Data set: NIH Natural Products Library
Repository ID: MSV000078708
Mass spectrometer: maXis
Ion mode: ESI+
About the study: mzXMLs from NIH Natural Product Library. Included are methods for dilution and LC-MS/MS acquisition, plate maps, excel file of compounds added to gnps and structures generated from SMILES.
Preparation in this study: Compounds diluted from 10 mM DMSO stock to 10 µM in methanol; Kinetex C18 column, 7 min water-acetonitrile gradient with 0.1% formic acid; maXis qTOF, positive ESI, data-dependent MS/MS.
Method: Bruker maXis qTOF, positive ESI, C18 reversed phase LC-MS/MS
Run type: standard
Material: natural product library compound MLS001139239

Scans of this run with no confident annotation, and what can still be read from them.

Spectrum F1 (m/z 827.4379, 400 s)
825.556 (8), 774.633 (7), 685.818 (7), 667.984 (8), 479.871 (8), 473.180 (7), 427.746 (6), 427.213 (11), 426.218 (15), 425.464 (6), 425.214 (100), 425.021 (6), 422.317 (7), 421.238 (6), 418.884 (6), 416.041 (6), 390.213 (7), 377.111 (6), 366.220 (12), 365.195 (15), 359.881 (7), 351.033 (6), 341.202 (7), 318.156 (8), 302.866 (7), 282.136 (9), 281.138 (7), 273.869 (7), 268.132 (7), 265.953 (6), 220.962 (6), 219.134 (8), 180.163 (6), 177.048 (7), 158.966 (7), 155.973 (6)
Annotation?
Ion formula probably C40H68NaO16+. (p = 0.59).
Peak formulas, by exact mass: 219.134 C12H20NaO2+; 377.111 C15H21O11+; 473.180 C16H34NaO14+

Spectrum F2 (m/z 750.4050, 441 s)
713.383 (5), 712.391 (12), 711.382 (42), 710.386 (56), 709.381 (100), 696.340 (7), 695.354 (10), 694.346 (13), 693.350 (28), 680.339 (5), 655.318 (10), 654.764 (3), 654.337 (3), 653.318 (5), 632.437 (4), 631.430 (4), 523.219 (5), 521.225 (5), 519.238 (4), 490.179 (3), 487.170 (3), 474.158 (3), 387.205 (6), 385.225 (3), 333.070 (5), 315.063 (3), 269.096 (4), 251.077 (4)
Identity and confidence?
Losses from the precursor: C4H8 to 694.346. Formula candidates: C39H60NO13+ (96% of fragment height).

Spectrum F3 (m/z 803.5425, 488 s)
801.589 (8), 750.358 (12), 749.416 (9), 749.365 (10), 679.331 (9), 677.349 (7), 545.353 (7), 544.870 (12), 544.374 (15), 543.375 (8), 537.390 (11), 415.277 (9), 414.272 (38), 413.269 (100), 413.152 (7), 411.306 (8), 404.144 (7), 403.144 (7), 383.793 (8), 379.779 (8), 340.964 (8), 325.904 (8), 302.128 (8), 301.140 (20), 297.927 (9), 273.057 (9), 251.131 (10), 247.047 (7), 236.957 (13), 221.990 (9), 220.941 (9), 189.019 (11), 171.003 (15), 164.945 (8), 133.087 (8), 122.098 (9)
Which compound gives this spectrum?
Ion formula probably C48H76NaO8+. (p = 0.83).
Peak formulas, by exact mass: 247.047 C9H11O8+; 251.131 C14H19O4+; 301.140 C16H22NaO4+; 543.375 C33H51O6+; 545.353 C32H49O7+
